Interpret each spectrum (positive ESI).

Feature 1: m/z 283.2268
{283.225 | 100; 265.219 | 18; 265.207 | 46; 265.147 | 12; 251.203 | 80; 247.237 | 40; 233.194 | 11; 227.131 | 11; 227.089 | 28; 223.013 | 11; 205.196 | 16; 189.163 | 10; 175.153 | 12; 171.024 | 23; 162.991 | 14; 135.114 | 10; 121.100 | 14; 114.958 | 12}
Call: Assigned ions: 205.196 C15H25+, 189.163 C14H21+. Ion formula C17H31O3+; adduct and structure open. Observed at 63 s.

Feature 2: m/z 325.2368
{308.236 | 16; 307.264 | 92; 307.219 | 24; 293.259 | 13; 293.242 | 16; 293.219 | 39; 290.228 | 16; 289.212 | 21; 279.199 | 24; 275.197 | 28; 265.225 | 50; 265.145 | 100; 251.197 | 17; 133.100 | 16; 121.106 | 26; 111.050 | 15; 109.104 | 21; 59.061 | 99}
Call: Best ion formula, uncertain: C19H33O4+. This spectrum alone may not be enough to confirm it. Observed at 64 s.

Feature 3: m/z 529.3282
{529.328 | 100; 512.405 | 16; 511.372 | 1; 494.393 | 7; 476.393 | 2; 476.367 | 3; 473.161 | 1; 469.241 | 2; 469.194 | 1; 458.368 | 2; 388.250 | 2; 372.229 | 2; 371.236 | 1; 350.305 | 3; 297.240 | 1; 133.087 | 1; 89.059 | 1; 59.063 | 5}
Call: Fragments with one fitting formula: 89.059 C4H9O2+. Formula: undetermined. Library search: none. Observed at 65 s.

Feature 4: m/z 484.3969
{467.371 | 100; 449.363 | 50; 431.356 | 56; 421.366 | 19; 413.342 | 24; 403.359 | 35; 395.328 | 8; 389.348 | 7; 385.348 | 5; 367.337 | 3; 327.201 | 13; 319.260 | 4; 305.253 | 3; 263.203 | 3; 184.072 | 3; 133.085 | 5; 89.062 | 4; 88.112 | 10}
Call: Mass differences fit NH3 to 467.371. Fragments with one fitting formula: 88.112 C5H14N+. Formula: undetermined. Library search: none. Observed at 68 s.

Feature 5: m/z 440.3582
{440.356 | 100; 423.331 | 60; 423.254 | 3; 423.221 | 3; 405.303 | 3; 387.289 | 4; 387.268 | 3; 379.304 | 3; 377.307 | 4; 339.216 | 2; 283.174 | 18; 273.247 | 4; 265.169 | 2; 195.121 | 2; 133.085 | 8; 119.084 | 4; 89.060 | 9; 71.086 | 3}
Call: Mass differences fit NH3 to 423.331. Tentatively CCCCCCCCCCOCCOCCOCCOCCOCCOCCO or a related isomer (C22H46O7, [M+NH4]+). This scan alone may not settle the call. Estimated probability 0.54. Observed at 69 s.
Candidates for C22H46O7 [M+NH4]+, with the chance of each: 54% CCCCCCCCCCOCCOCCOCCOCCOCCOCCO | 4% CC(C)CCCCCCCOCCOCCOCCOCCOCCOCCO | 42% other

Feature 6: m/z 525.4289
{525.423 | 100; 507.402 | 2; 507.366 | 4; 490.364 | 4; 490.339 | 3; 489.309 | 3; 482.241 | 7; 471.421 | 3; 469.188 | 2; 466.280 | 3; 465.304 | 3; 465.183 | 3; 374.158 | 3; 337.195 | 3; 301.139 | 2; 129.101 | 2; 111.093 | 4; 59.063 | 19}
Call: Fragments with one fitting formula: 111.093 C6H11N2+. Formula: undetermined. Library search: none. Observed at 73 s.

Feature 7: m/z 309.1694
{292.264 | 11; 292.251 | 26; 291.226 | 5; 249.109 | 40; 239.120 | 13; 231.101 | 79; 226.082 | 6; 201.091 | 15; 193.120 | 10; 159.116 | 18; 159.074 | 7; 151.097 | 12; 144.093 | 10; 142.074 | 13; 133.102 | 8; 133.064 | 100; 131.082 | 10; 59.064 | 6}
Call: Best ion formula, uncertain: C17H25O5+. This spectrum alone may not be enough to confirm it. Estimated probability 0.70. Observed at 74 s.

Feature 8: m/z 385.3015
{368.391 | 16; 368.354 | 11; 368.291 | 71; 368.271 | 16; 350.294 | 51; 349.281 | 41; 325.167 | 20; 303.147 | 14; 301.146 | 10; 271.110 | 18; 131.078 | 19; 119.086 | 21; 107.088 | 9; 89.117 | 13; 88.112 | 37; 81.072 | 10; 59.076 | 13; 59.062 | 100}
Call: Mass differences fit 2 H2O to 349.281. Fragments with one fitting formula: 119.086 C9H11+, 88.112 C5H14N+. Formula: undetermined. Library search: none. Observed at 74 s.

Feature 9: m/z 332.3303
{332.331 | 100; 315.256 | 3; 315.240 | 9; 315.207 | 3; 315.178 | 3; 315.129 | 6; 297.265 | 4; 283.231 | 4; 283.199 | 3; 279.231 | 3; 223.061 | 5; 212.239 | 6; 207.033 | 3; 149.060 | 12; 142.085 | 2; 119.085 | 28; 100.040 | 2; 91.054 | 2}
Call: Best ion formula, uncertain: C23H42N+. Observed at 77 s.

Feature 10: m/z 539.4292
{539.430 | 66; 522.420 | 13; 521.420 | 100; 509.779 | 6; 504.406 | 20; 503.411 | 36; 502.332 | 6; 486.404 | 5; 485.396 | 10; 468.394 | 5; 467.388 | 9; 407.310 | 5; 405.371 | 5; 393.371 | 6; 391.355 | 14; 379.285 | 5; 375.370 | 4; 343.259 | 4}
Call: Mass differences fit H2O to 521.420. Best ion formula, uncertain: C32H59O6+. This scan alone may not settle the call. Estimated probability 0.71. Observed at 88 s.

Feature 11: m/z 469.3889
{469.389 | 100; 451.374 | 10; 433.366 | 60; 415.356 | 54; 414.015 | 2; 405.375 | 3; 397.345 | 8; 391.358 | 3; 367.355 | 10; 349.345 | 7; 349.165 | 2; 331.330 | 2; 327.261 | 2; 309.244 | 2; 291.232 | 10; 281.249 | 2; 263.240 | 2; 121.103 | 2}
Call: Mass differences fit 2 H2O to 433.366, 3 H2O to 415.356. Fragments: 433.366 C28H49O3+, 415.356 C28H47O2+, 397.345 C28H45O+, 367.355 C24H47O2+. C28H53O5+; most likely C28H52O5 as [M+H]+. No structure assigned. Estimated probability 0.87. Observed at 89 s.

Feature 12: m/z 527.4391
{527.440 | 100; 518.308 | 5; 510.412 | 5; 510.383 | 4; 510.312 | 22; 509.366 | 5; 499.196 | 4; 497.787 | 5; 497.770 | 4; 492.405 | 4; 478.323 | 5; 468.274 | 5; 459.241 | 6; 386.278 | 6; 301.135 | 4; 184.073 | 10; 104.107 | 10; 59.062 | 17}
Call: Mass differences fit NH3 to 510.412. Fragments with one fitting formula: 104.107 C5H14NO+. Formula: undetermined. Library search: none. Observed at 93 s.

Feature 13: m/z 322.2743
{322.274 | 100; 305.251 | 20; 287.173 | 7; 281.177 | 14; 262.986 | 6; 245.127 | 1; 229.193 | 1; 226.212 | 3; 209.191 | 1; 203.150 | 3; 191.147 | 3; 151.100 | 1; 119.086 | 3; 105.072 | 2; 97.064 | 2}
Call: Best ion formula, uncertain: C20H36NO2+. Observed at 107 s.

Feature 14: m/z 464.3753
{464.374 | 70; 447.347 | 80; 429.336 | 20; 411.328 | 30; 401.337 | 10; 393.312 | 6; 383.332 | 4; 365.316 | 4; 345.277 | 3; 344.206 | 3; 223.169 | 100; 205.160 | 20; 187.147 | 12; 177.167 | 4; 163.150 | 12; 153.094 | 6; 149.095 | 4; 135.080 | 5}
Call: Mass differences fit NH3 to 447.347. C28H50NO4+; most likely C28H46O4 as [M+NH4]+. No structure assigned. Estimated probability 0.77. Observed at 107 s.

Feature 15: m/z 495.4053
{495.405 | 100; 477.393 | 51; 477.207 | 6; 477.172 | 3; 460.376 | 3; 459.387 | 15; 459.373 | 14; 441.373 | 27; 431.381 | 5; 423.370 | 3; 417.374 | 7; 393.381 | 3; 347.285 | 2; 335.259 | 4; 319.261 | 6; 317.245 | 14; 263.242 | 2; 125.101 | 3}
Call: Mass differences fit H2O to 477.393, 3 H2O to 441.373. Formula: undetermined. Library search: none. Observed at 112 s.

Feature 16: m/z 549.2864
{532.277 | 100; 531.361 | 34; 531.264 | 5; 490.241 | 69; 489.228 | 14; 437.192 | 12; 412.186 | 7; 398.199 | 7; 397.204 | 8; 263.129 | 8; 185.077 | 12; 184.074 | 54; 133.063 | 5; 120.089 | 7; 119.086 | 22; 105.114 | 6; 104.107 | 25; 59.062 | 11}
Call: Fragments with one fitting formula: 119.086 C9H11+, 105.114 C3H13N4+, 104.107 C5H14NO+. Formula: undetermined. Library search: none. Observed at 116 s.

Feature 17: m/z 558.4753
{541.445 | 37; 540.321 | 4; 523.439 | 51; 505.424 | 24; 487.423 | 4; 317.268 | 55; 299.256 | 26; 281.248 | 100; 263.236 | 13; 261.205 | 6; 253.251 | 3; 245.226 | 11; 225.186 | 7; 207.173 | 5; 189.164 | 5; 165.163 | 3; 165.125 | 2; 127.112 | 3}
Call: Mass differences fit H2O + NH3 to 523.439. Best ion formula, uncertain: C32H64NO6+. Estimated probability 0.89. Observed at 116 s.

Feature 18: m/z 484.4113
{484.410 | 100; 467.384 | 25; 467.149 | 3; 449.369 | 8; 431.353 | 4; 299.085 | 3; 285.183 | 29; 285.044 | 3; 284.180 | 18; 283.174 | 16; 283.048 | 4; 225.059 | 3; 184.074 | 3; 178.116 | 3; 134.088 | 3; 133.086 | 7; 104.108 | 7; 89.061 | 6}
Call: Mass differences fit NH3 to 467.384. Fragments with one fitting formula: 89.061 C4H9O2+. Formula: undetermined. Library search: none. Observed at 121 s.

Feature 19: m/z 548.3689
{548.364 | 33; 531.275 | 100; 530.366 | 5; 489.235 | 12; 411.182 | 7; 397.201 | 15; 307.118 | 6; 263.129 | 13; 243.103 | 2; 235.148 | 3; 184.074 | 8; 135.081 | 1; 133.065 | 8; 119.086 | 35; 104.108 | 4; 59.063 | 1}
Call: Main product ions: 263.129 C15H19O4+, 184.074 C5H15NO4P+, 119.086 C9H11+. Ion formula C28H55NO7P+; adduct and structure open. Observed at 122 s.

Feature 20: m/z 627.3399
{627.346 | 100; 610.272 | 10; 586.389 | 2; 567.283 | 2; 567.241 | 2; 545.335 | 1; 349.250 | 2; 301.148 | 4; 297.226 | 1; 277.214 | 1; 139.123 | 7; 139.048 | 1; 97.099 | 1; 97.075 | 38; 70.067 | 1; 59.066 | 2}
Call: Fragments with one fitting formula: 139.123 C8H15N2+, 97.075 C5H9N2+. Formula: undetermined. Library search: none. Observed at 127 s.

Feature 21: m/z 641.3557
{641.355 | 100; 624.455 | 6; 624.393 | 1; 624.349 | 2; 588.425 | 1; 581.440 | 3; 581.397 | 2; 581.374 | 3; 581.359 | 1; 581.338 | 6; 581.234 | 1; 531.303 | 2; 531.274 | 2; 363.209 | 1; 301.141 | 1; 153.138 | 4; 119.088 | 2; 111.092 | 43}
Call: Mass differences fit C2H4O2 to 581.338. Fragments with one fitting formula: 153.138 C9H17N2+, 111.092 C6H11N2+. Formula: undetermined. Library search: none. Observed at 129 s.

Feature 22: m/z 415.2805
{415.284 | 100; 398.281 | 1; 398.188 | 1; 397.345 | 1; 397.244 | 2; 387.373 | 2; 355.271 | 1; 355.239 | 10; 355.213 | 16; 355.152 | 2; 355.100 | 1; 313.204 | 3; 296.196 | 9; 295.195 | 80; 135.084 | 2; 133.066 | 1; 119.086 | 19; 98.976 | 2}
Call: Best ion formula, uncertain: C21H44KO5+. Another ion of the same compound would help confirm this. Observed at 130 s.

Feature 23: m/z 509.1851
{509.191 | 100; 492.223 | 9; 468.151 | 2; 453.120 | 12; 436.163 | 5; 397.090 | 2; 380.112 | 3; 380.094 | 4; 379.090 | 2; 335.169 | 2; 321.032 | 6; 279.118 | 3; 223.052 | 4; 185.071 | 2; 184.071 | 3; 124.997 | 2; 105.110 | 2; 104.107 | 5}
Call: Mass differences fit C4H8 to 453.120. Fragments with one fitting formula: 104.107 C5H14NO+. Formula: undetermined. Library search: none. Observed at 131 s.

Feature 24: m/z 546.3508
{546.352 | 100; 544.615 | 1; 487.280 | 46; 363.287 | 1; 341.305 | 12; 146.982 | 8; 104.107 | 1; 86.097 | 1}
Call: Likely the lipid LPC 18:0 (C26H54NO7P, [M+Na]+). Estimated probability 0.74. Observed at 137 s.

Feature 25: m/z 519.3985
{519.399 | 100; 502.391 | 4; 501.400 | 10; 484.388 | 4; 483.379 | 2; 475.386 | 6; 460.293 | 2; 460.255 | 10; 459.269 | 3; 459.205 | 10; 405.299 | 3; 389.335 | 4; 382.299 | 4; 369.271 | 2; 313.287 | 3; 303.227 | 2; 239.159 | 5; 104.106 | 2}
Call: Mass differences fit 2 H2O to 483.379. Fragments with one fitting formula: 104.106 C5H14NO+. Formula: undetermined. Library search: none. Observed at 139 s.

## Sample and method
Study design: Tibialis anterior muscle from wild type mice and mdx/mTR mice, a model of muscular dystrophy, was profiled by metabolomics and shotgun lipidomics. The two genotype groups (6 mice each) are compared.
Run type: pooled QC
Method: positive mode
Dataset: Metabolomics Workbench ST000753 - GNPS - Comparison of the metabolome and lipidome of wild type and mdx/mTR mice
